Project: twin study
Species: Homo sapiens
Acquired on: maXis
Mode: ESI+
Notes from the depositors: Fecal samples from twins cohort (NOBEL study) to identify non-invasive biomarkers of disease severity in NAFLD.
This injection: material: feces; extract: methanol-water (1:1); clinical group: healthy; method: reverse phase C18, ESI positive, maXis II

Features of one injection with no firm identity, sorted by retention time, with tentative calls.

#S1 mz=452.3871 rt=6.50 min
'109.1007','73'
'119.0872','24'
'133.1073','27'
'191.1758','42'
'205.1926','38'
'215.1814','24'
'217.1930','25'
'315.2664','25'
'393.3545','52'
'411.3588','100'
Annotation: Best ion formula, uncertain: C31H50NO+. Another ion of the same compound would help confirm this.

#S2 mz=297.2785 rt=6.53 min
'83.0856','11' "C6H11+"
'97.0646','15' "C6H9O+"
'97.1025','12'
'135.1156','13' "C10H15+ loss of C9H22O2"
'191.1786','18'
'247.2410','100' "C18H31+ loss of CH6O2"
'248.2449','23'
'265.2519','98' "C18H33O+ loss of CH4O"
'266.2571','21'
'297.2771','75' "C19H37O2+ (precursor)"
Annotation: Tentatively the lipid FA 18:1 methyl ester (C19H36O2, [M+H]+). (p = 0.52)

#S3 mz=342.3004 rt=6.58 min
'76.0392','100' "C2H6NO2+"
'81.0686','17' "C6H9+"
'95.0852','19' "C7H11+"
'104.0334','14' "C3H6NO3+"
'109.0988','24'
'111.1180','14'
'128.1591','12'
'130.0759','13'
'258.1319','11'
'267.2683','27' "C18H35O+ loss of C2H5NO2"
Annotation: [M+H]+ of C20H39NO3; a weak lead is N-octadecanoyl-glycine, CCCCCCCCCCCCCCCCCC(=O)NCC(=O)O or something close to it. Likely class: Carboxylic acids and derivatives. (p = 0.58).
Possible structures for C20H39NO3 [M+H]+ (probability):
N-octadecanoyl-glycine, CCCCCCCCCCCCCCCCCC(=O)NCC(=O)O (58%)
not listed (42%)

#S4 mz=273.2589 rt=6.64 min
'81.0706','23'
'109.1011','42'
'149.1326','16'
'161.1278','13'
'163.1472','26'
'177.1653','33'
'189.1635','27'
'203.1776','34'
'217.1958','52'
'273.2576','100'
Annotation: Best ion formula, uncertain: C20H33+.

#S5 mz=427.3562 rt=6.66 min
'83.0867','11'
'97.1000','11' "C7H13+"
'137.1311','10' "C10H17+"
'149.0929','15'
'163.1077','12'
'165.0909','100' "C10H13O2+"
'166.0863','8'
'203.1046','13'
'205.1206','16' "C13H17O2+"
'427.3564','44' "C29H47O2+ (precursor)"
Annotation: Likely formula C29H46O2 ([M+H]+, ion C29H47O2+). Likely class: Prenol lipids. (p = 0.89).
Possible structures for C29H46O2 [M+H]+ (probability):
CC(C)=CCCC(C)=CCCC(C)CCCC1(C)CCc2c(C)c(O)c(C)c(C)c2O1 (34%)
Cc1c(C)c2c(c(C)c1O)CCC(C)(CCCC(C)CC=CC(C)C=CCC(C)C)O2 (7%)
C=CC(C(C)CCC=C(C)CCCC(C)C)C1(C)CCc2c(C)c(O)c(C)c(C)c2O1 (5%)
CC(C)=CCCC(C)CCCC(C)=CCCC1(C)CCc2c(C)c(O)c(C)c(C)c2O1 (in silico) (3%)
not listed (51%)

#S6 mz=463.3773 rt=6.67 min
'163.1083','4'
'165.0903','55' "C10H13O2+"
'166.0949','7'
'177.0900','4'
'203.1060','4'
'205.1216','12' "C13H17O2+"
'231.1384','4'
'345.2818','6'
'427.3568','100' "C29H47O2+ loss of 2 H2O"
'428.3602','20'
Annotation: [M+H]+ of C29H50O4; a weak lead is Cc1c(C)c2c(c(C)c1O)CCC(C)(CCCC(C)CCCC(C)(O)CCCC(C)(C)O)O2 or something close to it. Likely class: Prenol lipids. (p = 0.51).
Possible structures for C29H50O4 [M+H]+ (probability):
Cc1c(C)c2c(c(C)c1O)CCC(C)(CCCC(C)CCCC(C)(O)CCCC(C)(C)O)O2 (37%)
CC1=C(C)C(=O)C(CCC(C)(O)CCCC(C)CCCC(C)CCCC(C)(C)O)=C(C)C1=O (10%)
Cc1c(C)c2c(c(C)c1O)CCC(C)(CCCC(C)CC(O)CC(C)CCCC(C)(C)O)O2 (9%)
Cc1c(C)c2c(c(C)c1O)CC(O)C(C)(CCCC(C)CCCC(C)CCCC(C)CO)O2 (in silico) (4%)
not listed (40%)

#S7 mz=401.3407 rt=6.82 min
'81.0716','18'
'97.1013','8' "C7H13+"
'137.0592','100' "C8H9O2+"
'151.0704','8'
'163.0753','20' "C10H11O2+"
'163.1494','8'
'177.0928','32'
'203.1809','10'
'235.2467','9'
'399.4013','9'
Annotation: Likely formula C27H44O2 ([M+H]+, ion C27H45O2+). (p = 0.80).
Possible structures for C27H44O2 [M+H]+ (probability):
2,8-dimethyl-2-(4,8,12-trimethyltridecyl)chromen-6-ol, Cc1cc(O)cc2c1OC(C)(CCCC(C)CCCC(C)CCCC(C)C)C=C2 (24%)
CC(C)=CCCC(C)CCCC(C)CCCC1(C)CCc2cc(O)cc(C)c2O1 (6%)
CC(=CCCC(C)CCCC1(C)CCc2cc(O)cc(C)c2O1)CCCC(C)C (4%)
CC(=CCCC1(C)CCc2cc(O)cc(C)c2O1)CCCC(C)CCCC(C)C (4%)
not listed (62%)

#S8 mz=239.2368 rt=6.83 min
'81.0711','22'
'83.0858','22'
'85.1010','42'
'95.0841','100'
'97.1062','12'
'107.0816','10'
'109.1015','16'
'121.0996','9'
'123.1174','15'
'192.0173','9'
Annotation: The ion is C16H31O+. A better scan would help confirm this.

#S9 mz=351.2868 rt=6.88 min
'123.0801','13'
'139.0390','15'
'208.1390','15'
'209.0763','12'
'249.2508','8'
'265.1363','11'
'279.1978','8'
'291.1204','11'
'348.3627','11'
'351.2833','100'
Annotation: The ion is C20H40NaO3+. Another ion of the same compound would help confirm this.

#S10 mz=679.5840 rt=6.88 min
'84.0496','5'
'165.0925','14'
'199.1226','4'
'226.1521','5'
'251.0726','12'
'260.0229','4'
'351.2850','100' "C20H40NaO3+"
'352.2889','48'
'460.8482','6'
'506.3926','5'
Annotation: The ion is C40H80NaO6+. A better scan would help confirm this. (p = 0.91)

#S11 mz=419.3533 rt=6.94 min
'136.0566','13'
'137.0587','100' "C8H9O2+"
'138.0664','17' "C8H10O2+•"
'151.0751','8' "C9H11O2+"
'163.0732','15'
'177.0903','43' "C11H13O2+"
'178.0902','11'
'191.1095','43'
'400.3354','9'
'401.3485','8'
Annotation: Best ion formula, uncertain: C27H47O3+. A better scan would help confirm this. (p = 0.79)

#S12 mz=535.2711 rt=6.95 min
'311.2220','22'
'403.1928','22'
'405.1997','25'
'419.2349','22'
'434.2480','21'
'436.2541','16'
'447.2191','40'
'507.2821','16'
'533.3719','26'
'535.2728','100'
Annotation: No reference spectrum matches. No confident formula.

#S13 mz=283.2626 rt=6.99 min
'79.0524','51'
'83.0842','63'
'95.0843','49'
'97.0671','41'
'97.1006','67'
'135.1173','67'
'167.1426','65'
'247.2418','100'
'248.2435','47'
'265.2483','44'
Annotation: The ion is C18H35O2+. Possibly formed in the source.

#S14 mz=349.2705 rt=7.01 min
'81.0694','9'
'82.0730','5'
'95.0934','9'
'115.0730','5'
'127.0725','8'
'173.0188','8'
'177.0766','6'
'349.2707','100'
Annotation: Best ion formula, uncertain: C20H38NaO3+. Another ion of the same compound would help confirm this.

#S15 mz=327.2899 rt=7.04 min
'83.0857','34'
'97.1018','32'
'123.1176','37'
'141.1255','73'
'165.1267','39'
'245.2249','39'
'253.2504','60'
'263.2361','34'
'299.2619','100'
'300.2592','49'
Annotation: Best ion formula, uncertain: C20H39O3+. A better scan would help confirm this. Some main peaks are unassigned, so the spectrum may be mixed.
